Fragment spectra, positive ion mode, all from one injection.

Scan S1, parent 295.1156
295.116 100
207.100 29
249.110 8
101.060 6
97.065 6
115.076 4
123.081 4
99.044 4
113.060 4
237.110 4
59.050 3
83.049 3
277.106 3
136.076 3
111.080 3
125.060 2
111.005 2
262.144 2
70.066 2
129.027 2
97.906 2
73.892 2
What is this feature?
Tentative composition C13H20NaO6+. tR 145 s.
Peaks: 59.050 C3H7O+; 83.049 C5H7O+; 97.065 C6H9O+; 99.044 C5H7O2+; 101.060 C5H9O2+; 111.005 C3H4NaO3+; 111.080 C7H11O+; 113.060 C6H9O2+; 115.076 C6H11O2+; 125.060 C7H9O2+; 207.100 C10H16NaO3+ (C3H4O3 lost); 237.110 C11H18NaO4+ (C2H2O2 lost); 249.110 C12H18NaO4+ (CH2O2 lost); 277.106 C13H18NaO5+ (H2O lost); 295.116 C13H20NaO6+ (precursor)

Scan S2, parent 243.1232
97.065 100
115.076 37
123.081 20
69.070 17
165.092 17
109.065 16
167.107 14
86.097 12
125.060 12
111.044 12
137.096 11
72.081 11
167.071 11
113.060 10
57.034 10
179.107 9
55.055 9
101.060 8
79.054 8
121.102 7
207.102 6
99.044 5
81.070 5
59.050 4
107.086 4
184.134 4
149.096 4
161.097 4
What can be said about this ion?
Losses from the precursor: C6H10O4 to 97.065. Small ions: 165.092 C10H13O2+, 137.096 C9H13O+, 125.060 C7H9O2+, 121.102 C9H13+, 115.076 C6H11O2+, 113.060 C6H9O2+, 111.044 C6H7O2+, 109.065 C7H9O+, 101.060 C5H9O2+, 99.044 C5H7O2+, 97.065 C6H9O+, 86.097 C5H12N+, 79.054 C6H7+, 72.081 C4H10N+, 69.070 C5H9+, 57.034 C3H5O+, 55.055 C4H7+. Formula: undetermined. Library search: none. tR 150 s.

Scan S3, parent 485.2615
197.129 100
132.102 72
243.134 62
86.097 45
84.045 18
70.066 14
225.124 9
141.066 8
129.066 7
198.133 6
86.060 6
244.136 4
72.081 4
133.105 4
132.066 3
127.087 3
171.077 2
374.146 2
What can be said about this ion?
Tentative composition C22H37N4O8+. Class: Carboxylic acids and derivatives. tR 137 s.
Peaks: 70.066 C4H8N+; 72.081 C4H10N+; 84.045 C4H6NO+; 86.060 C4H8NO+; 86.097 C5H12N+; 129.066 C5H9N2O2+; 132.102 C6H14NO2+; 141.066 C6H9N2O2+; 197.129 C10H17N2O2+; 225.124 C11H17N2O3+; 243.134 C11H19N2O4+

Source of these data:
Sample origin: Homo sapiens
Mass spectrometer: Q Exactive
This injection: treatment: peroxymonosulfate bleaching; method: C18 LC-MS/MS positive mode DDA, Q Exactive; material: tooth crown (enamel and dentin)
Dataset: phase 3 300 human teeth samples
Keywords: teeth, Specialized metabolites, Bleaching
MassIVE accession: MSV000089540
